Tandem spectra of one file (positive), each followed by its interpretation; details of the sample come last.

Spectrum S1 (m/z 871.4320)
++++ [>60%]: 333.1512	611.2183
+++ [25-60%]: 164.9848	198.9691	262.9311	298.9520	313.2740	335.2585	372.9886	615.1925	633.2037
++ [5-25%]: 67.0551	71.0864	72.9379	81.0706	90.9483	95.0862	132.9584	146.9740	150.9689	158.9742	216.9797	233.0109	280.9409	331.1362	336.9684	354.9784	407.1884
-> Low-mass fragments fit 95.0862 C7H11+. No confident formula. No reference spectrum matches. Energy setting: 27.5.

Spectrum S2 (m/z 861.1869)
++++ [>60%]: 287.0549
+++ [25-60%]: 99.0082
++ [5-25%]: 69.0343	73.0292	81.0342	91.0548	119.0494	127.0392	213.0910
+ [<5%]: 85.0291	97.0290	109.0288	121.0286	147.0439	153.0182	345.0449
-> Best ion formula, uncertain: C42H37O20+. Energy setting: 27.5.
Peaks: 287.0549 = C15H11O6+; 213.0910 = C14H13O2+; 147.0439 = C9H7O2+; 127.0392 = C6H7O3+; 121.0286 = C7H5O2+; 119.0494 = C8H7O+; 109.0288 = C6H5O2+; 99.0082 = C4H3O3+; 91.0548 = C7H7+; 81.0342 = C5H5O+; 73.0292 = C3H5O2+; 69.0343 = C4H5O+

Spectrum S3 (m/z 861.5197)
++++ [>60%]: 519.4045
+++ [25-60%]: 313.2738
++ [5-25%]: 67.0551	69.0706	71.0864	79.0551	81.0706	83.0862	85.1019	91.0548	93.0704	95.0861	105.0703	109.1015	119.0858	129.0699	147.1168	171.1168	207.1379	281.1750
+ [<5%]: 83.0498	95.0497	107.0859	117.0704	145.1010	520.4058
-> Low-mass fragments fit 147.1168 C11H15+, 129.0699 C10H9+, 119.0858 C9H11+, 109.1015 C8H13+, 105.0703 C8H9+, 95.0861 C7H11+, 93.0704 C7H9+, 91.0548 C7H7+, 85.1019 C6H13+, 83.0862 C6H11+. No confident formula. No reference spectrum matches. Energy setting: 27.5.

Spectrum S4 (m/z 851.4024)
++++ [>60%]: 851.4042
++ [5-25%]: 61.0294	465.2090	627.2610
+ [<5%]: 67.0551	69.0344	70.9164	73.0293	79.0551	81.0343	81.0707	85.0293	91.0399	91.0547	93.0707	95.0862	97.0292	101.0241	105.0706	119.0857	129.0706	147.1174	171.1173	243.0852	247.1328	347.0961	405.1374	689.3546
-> Low-mass fragments fit 171.1173 C13H15+, 147.1174 C11H15+, 129.0706 C10H9+, 119.0857 C9H11+, 105.0706 C8H9+, 101.0241 C4H5O3+, 95.0862 C7H11+, 91.0547 C7H7+. No confident formula. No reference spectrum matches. Energy setting: 27.5.

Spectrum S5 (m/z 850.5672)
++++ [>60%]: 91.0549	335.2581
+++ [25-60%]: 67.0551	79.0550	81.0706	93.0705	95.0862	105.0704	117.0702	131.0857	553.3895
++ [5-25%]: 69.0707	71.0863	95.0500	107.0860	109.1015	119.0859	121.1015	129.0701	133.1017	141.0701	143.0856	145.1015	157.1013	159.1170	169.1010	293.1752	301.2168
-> Low-mass fragments fit 159.1170 C12H15+, 157.1013 C12H13+, 145.1015 C11H13+, 143.0856 C11H11+, 141.0701 C11H9+, 133.1017 C10H13+, 131.0857 C10H11+, 129.0701 C10H9+, 121.1015 C9H13+, 119.0859 C9H11+, 117.0702 C9H9+, 109.1015 C8H13+, 107.0860 C8H11+, 105.0704 C8H9+, 95.0862 C7H11+, 93.0705 C7H9+, 91.0549 C7H7+. No confident formula. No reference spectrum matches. Energy setting: 27.5.

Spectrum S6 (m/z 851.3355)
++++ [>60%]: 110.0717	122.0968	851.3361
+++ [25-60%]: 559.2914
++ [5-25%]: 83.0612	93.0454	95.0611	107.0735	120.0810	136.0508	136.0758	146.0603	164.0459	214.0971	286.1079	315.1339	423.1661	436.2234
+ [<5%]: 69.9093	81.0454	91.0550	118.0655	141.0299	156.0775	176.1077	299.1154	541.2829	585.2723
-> Low-mass fragments fit 136.0758 C8H10NO+, 122.0968 C8H12N+, 120.0810 C8H10N+, 110.0717 C5H8N3+, 95.0611 C5H7N2+, 93.0454 C5H5N2+. No confident formula. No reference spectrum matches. Energy setting: 27.5.

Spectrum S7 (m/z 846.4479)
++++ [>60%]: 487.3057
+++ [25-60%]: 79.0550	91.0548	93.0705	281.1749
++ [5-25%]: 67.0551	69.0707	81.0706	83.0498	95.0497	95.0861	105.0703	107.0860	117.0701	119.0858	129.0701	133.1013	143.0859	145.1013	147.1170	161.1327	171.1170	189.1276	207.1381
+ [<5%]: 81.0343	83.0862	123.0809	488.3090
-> C41H68NO17+; most likely C41H64O17 as [M+NH4]+. No structure assigned. Energy setting: 27.5.
Peaks: 487.3057 = C29H43O6+; 281.1749 = C16H25O4+; 207.1381 = C13H19O2+; 189.1276 = C13H17O+; 171.1170 = C13H15+; 161.1327 = C12H17+; 147.1170 = C11H15+; 145.1013 = C11H13+; 143.0859 = C11H11+; 133.1013 = C10H13+; 129.0701 = C10H9+; 119.0858 = C9H11+; 117.0701 = C9H9+; 107.0860 = C8H11+; 105.0703 = C8H9+; 95.0861 = C7H11+; 95.0497 = C6H7O+; 93.0705 = C7H9+; 91.0548 = C7H7+; 83.0498 = C5H7O+; 81.0706 = C6H9+; 81.0343 = C5H5O+; 79.0550 = C6H7+; 69.0707 = C5H9+; 67.0551 = C5H7+

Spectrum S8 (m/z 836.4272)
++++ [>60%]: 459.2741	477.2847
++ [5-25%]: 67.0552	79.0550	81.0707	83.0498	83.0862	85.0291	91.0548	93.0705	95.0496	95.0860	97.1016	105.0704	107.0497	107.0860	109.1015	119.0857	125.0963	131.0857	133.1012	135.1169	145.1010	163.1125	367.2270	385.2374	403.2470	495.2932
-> C39H66NO18+; most likely C39H62O18 as [M+NH4]+. No structure assigned. Energy setting: 27.5.

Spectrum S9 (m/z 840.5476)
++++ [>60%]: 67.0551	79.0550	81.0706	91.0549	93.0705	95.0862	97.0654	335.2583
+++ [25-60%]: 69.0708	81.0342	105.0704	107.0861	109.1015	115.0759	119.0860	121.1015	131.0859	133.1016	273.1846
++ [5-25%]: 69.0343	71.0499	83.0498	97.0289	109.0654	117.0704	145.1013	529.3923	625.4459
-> Low-mass fragments fit 145.1013 C11H13+, 133.1016 C10H13+, 131.0859 C10H11+, 121.1015 C9H13+, 119.0860 C9H11+, 117.0704 C9H9+, 115.0759 C6H11O2+, 109.1015 C8H13+, 109.0654 C7H9O+, 107.0861 C8H11+, 105.0704 C8H9+, 97.0654 C6H9O+, 97.0289 C5H5O2+, 95.0862 C7H11+, 93.0705 C7H9+, 91.0549 C7H7+, 83.0498 C5H7O+. No confident formula. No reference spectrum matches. Energy setting: 27.5.

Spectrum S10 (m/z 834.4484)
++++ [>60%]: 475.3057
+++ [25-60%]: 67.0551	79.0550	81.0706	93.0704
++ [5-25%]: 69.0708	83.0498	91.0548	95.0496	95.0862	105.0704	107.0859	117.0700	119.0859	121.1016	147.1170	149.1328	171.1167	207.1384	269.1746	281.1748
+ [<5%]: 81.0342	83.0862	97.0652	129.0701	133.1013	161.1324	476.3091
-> C40H68NO17+; most likely C40H64O17 as [M+NH4]+. No structure assigned. Energy setting: 27.5.
Peaks: 475.3057 = C28H43O6+; 281.1748 = C16H25O4+; 269.1746 = C15H25O4+; 207.1384 = C13H19O2+; 171.1167 = C13H15+; 149.1328 = C11H17+; 147.1170 = C11H15+; 133.1013 = C10H13+; 129.0701 = C10H9+; 121.1016 = C9H13+; 119.0859 = C9H11+; 117.0700 = C9H9+; 107.0859 = C8H11+; 105.0704 = C8H9+; 97.0652 = C6H9O+; 95.0862 = C7H11+; 95.0496 = C6H7O+; 93.0704 = C7H9+; 91.0548 = C7H7+; 83.0862 = C6H11+; 83.0498 = C5H7O+; 81.0706 = C6H9+; 79.0550 = C6H7+; 69.0708 = C5H9+; 67.0551 = C5H7+

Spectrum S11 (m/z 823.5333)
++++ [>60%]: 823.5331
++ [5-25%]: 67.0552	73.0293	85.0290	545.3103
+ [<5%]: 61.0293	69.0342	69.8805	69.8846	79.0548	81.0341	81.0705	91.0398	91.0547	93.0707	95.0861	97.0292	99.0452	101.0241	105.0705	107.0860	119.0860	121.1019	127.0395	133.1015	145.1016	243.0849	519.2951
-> Best ion formula, uncertain: C47H76NaO10+. Energy setting: 27.5.
Peaks: 823.5331 = C47H76NaO10+ (precursor); 545.3103 = C29H46NaO8+; 519.2951 = C27H44NaO8+; 243.0849 = C9H16NaO6+; 145.1016 = C11H13+; 133.1015 = C10H13+; 127.0395 = C6H7O3+; 121.1019 = C9H13+; 119.0860 = C9H11+; 107.0860 = C8H11+; 105.0705 = C8H9+; 101.0241 = C4H5O3+; 99.0452 = C5H7O2+; 97.0292 = C5H5O2+; 95.0861 = C7H11+; 93.0707 = C7H9+; 91.0547 = C7H7+; 91.0398 = C3H7O3+; 85.0290 = C4H5O2+; 81.0705 = C6H9+; 81.0341 = C5H5O+; 79.0548 = C6H7+; 73.0293 = C3H5O2+; 69.0342 = C4H5O+; 67.0552 = C5H7+; 61.0293 = C2H5O2+

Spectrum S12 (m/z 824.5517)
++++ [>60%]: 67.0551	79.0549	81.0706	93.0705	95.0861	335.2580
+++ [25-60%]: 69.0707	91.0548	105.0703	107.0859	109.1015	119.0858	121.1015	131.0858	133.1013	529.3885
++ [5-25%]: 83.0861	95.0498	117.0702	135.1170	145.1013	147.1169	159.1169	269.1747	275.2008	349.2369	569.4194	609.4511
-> Low-mass fragments fit 159.1169 C12H15+, 147.1169 C11H15+, 145.1013 C11H13+, 135.1170 C10H15+, 133.1013 C10H13+, 131.0858 C10H11+, 121.1015 C9H13+, 119.0858 C9H11+, 117.0702 C9H9+, 109.1015 C8H13+, 107.0859 C8H11+, 105.0703 C8H9+, 95.0861 C7H11+, 95.0498 C6H7O+, 93.0705 C7H9+, 91.0548 C7H7+, 83.0861 C6H11+, 81.0706 C6H9+, 79.0549 C6H7+. No confident formula. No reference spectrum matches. Energy setting: 27.5.

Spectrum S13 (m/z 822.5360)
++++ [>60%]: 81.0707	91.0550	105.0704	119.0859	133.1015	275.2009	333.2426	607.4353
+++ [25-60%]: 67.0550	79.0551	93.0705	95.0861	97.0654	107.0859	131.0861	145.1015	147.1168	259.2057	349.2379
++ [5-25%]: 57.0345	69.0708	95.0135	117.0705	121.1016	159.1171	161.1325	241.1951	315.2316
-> Low-mass fragments fit 161.1325 C12H17+, 159.1171 C12H15+, 145.1015 C11H13+, 133.1015 C10H13+, 131.0861 C10H11+, 121.1016 C9H13+, 119.0859 C9H11+, 117.0705 C9H9+, 107.0859 C8H11+, 105.0704 C8H9+, 97.0654 C6H9O+, 95.0861 C7H11+, 95.0135 C5H3O2+, 93.0705 C7H9+, 91.0550 C7H7+. No confident formula. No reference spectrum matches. Energy setting: 27.5.

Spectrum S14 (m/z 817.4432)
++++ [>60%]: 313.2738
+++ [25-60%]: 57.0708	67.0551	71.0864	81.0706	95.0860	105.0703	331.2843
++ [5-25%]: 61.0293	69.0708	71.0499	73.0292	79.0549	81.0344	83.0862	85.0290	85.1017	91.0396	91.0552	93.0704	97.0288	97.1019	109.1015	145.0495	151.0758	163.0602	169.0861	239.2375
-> Low-mass fragments fit 151.0758 C9H11O2+, 109.1015 C8H13+, 105.0703 C8H9+, 97.1019 C7H13+, 97.0288 C5H5O2+, 95.0860 C7H11+, 93.0704 C7H9+, 91.0396 C3H7O3+, 85.1017 C6H13+, 85.0290 C4H5O2+, 83.0862 C6H11+, 79.0549 C6H7+. No confident formula. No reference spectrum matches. Energy setting: 27.5.

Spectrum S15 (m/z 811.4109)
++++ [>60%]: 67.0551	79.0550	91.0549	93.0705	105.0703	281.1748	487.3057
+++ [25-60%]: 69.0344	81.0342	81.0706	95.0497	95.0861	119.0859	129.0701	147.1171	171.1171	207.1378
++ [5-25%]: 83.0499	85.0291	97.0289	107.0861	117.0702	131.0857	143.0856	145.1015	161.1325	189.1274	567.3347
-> Mass differences fit C12H20O10 to 487.3057. Low-mass fragments fit 171.1171 C13H15+, 161.1325 C12H17+, 147.1171 C11H15+, 145.1015 C11H13+, 143.0856 C11H11+, 131.0857 C10H11+, 129.0701 C10H9+, 119.0859 C9H11+, 117.0702 C9H9+, 107.0861 C8H11+, 105.0703 C8H9+, 97.0289 C5H5O2+, 95.0861 C7H11+, 95.0497 C6H7O+, 93.0705 C7H9+, 91.0549 C7H7+, 85.0291 C4H5O2+, 83.0499 C5H7O+, 81.0706 C6H9+. No confident formula. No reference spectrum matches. Energy setting: 27.5.

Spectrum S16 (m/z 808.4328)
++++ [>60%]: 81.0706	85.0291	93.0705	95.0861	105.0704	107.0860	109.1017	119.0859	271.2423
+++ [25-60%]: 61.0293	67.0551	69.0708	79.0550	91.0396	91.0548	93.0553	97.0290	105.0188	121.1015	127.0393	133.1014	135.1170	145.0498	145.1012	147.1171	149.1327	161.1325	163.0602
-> Best ion formula, uncertain: C38H66NO17+. Energy setting: 27.5.
Peaks: 271.2423 = C20H31+; 163.0602 = C6H11O5+; 161.1325 = C12H17+; 149.1327 = C11H17+; 147.1171 = C11H15+; 145.1012 = C11H13+; 145.0498 = C6H9O4+; 135.1170 = C10H15+; 133.1014 = C10H13+; 127.0393 = C6H7O3+; 121.1015 = C9H13+; 119.0859 = C9H11+; 109.1017 = C8H13+; 107.0860 = C8H11+; 105.0704 = C8H9+; 105.0188 = C3H5O4+; 97.0290 = C5H5O2+; 95.0861 = C7H11+; 93.0705 = C7H9+; 93.0553 = C3H9O3+; 91.0548 = C7H7+; 91.0396 = C3H7O3+; 85.0291 = C4H5O2+; 81.0706 = C6H9+; 79.0550 = C6H7+; 69.0708 = C5H9+; 67.0551 = C5H7+; 61.0293 = C2H5O2+

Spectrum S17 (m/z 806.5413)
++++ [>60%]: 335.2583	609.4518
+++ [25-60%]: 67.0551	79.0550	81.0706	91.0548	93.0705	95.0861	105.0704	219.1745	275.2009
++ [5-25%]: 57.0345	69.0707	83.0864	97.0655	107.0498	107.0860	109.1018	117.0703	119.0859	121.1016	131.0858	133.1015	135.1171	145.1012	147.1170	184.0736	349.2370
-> Low-mass fragments fit 147.1170 C11H15+, 145.1012 C11H13+, 135.1171 C10H15+, 133.1015 C10H13+, 131.0858 C10H11+, 121.1016 C9H13+, 119.0859 C9H11+, 117.0703 C9H9+, 109.1018 C8H13+, 107.0860 C8H11+, 107.0498 C7H7O+, 105.0704 C8H9+, 97.0655 C6H9O+, 95.0861 C7H11+, 93.0705 C7H9+, 91.0548 C7H7+. No confident formula. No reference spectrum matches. Energy setting: 27.5.

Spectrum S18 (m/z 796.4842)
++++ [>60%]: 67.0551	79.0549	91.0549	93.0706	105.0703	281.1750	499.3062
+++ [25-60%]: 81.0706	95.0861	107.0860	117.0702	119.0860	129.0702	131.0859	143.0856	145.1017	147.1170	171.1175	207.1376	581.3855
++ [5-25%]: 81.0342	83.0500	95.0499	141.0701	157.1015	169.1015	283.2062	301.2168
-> Best ion formula, uncertain: C42H70NO13+. Energy setting: 27.5.
Peaks: 499.3062 = C30H43O6+; 301.2168 = C20H29O2+; 283.2062 = C20H27O+; 281.1750 = C16H25O4+; 171.1175 = C13H15+; 169.1015 = C13H13+; 157.1015 = C12H13+; 147.1170 = C11H15+; 145.1017 = C11H13+; 143.0856 = C11H11+; 141.0701 = C11H9+; 131.0859 = C10H11+; 129.0702 = C10H9+; 119.0860 = C9H11+; 117.0702 = C9H9+; 107.0860 = C8H11+; 105.0703 = C8H9+; 95.0861 = C7H11+; 95.0499 = C6H7O+; 93.0706 = C7H9+; 91.0549 = C7H7+; 83.0500 = C5H7O+; 81.0706 = C6H9+; 81.0342 = C5H5O+; 79.0549 = C6H7+; 67.0551 = C5H7+

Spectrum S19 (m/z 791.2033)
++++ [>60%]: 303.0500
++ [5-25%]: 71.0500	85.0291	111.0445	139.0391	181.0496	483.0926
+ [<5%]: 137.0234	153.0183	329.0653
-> C36H39O20+; most likely C36H38O20 as [M+H]+. No structure assigned. Energy setting: 27.5.
Peaks: 483.0926 = C24H19O11+; 303.0500 = C15H11O7+; 181.0496 = C9H9O4+; 153.0183 = C7H5O4+; 139.0391 = C7H7O3+; 111.0445 = C6H7O2+; 85.0291 = C4H5O2+; 71.0500 = C4H7O+

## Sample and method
Organism listed for the study: Nephrolepis auriculata
Acquired on: Q Exactive
Study: Reference metabolome of Nephrolepis auriculata, several tissues, redundant spectra removed
